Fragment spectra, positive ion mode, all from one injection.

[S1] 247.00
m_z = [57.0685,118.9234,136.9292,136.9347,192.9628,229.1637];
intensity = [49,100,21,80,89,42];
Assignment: Reads as inorganic or metal-containing ion. This scan alone may not settle the call. Confidence 0.78. Eluted at 14.3 min.

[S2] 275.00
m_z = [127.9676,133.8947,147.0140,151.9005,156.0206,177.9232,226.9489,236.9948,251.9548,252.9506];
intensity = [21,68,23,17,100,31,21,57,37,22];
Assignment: Reads as inorganic or metal-containing ion. Confidence 0.80. Eluted at 14.3 min.

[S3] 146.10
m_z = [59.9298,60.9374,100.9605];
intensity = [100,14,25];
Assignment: Reads as inorganic or metal-containing ion. This scan alone may not settle the call. Confidence 0.78. Eluted at 14.3 min.

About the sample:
Organism or sample type: Mus musculus
Instrument: ABI Sciex 5600 TripleTOF
Sample: genotype: wild type; treatment: none (chow diet); material: serum; chromatography: Reversed phase; ACQUITY UPLC BEH C18 (100 x 2.1mm,1.7um)
Title: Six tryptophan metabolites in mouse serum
